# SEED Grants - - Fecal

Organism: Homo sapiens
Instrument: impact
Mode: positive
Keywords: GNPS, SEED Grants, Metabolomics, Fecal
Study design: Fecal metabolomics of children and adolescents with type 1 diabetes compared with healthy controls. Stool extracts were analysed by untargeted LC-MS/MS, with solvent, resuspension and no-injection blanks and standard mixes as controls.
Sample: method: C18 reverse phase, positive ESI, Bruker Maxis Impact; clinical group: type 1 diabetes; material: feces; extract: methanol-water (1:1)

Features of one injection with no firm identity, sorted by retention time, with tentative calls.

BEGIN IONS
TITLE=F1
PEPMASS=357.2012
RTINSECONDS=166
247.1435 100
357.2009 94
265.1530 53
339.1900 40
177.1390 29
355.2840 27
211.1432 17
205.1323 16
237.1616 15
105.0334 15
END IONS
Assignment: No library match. Candidate ion formulas, none certain: C17H29N2O6+ 0.64. The first would be C17H28N2O6 as [M+H]+. If C17H29N2O6+: main product ions: 339.1900 C17H27N2O5+, 247.1435 C14H19N2O2+, 237.1616 C13H21N2O2+, 211.1432 C11H19N2O2+, 205.1323 C12H17N2O+, 177.1390 C11H17N2+, 105.0334 C7H5O+. Precursor loses H2O to 339.1900, C6H10O4 to 211.1432, C6H12O6 to 177.1390.

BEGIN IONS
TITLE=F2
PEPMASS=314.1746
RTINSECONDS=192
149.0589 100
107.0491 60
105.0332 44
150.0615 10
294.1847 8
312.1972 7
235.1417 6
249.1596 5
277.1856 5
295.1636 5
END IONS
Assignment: Composition C19H24NO3+; not identified further. This scan alone may not settle the call. Confidence 0.98.
Annotated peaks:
- m/z 105.0332 C7H5O+
- m/z 107.0491 C7H7O+
- m/z 149.0589 C9H9O2+

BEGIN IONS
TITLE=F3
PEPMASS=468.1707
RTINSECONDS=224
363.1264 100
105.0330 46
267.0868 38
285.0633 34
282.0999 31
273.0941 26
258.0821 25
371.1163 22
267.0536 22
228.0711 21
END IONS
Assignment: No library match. Candidate ion formulas, none certain: C22H30NO8S+ 0.14.

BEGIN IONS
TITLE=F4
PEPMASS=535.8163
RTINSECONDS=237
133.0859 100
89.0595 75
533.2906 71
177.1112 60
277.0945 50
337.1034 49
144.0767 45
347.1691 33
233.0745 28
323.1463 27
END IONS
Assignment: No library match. No formula scored well. By mass alone: 89.0595 C4H9O2+. Often a marker: 89.0595 (polyethylene glycol unit); isomers are possible.

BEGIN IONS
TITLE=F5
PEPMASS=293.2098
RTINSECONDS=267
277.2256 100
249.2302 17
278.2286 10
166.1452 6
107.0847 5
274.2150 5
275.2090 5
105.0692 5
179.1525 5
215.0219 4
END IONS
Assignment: Tentative composition C18H29O3+. This scan alone may not settle the call. Some main peaks are unassigned, so the spectrum may be mixed.

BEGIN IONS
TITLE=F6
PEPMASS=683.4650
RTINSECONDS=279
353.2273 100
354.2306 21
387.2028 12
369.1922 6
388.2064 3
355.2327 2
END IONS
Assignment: Tentative composition C36H68NaO10+. This scan alone may not settle the call. Confidence 0.74.

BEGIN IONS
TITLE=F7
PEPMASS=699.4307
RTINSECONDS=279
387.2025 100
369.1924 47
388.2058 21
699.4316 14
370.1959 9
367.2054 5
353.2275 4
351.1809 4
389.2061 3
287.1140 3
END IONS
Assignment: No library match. Candidate ion formulas, none certain: C37H63O12+ 0.18.

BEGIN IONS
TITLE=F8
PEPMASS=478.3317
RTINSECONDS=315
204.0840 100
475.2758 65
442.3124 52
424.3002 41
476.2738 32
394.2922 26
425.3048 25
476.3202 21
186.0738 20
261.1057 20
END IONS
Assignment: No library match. No formula scored well. Precursor loses 2 H2O to 442.3124, 3 H2O to 424.3002.

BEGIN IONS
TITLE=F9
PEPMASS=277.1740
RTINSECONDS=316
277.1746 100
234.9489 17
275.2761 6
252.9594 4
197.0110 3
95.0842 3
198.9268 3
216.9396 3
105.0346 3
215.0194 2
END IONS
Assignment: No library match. No formula scored well.

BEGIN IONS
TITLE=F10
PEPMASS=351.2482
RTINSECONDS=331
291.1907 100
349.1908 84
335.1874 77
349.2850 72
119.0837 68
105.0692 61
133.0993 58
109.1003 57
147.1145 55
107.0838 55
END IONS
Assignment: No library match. No formula scored well.

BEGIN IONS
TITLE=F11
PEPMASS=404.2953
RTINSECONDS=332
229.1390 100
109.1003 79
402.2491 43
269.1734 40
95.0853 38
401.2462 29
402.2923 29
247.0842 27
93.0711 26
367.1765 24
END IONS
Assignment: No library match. No formula scored well. By mass alone: 93.0711 C7H9+.

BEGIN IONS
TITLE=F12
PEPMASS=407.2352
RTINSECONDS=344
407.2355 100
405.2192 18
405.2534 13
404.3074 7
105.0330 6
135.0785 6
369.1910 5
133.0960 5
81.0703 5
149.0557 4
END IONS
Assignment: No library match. No formula scored well. By mass alone: 133.0960 C5H13N2O2+.

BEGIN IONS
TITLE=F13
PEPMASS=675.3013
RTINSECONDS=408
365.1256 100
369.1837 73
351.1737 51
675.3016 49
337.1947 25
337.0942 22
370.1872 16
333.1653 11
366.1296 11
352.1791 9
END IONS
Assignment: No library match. No formula scored well.

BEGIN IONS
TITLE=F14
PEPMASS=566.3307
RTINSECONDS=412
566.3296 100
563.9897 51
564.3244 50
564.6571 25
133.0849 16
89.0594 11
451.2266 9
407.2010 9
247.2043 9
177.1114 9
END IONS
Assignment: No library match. No formula scored well. By mass alone: 89.0594 C4H9O2+. Often a marker: 89.0594 (polyethylene glycol unit); isomers are possible.

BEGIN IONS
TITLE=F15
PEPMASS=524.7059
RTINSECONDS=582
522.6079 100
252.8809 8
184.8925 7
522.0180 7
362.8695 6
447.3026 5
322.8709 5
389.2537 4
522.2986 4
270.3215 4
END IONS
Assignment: Reads as inorganic or metal-containing ion. Confidence 0.80.

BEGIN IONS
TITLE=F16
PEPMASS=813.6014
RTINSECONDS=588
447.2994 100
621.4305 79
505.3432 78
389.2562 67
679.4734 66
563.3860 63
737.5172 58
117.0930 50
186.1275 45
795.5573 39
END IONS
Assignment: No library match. No formula scored well. By mass alone: 117.0930 C6H13O2+.

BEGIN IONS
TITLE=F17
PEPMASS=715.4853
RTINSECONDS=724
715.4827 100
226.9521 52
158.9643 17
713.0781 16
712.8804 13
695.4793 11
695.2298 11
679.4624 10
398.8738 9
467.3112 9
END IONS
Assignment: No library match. No formula scored well. Precursor loses HF to 695.4793, 2 H2O to 679.4624.

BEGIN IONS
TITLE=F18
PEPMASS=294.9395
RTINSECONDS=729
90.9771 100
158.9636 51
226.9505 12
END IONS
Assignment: Reads as inorganic or metal-containing ion. Confidence 0.80.
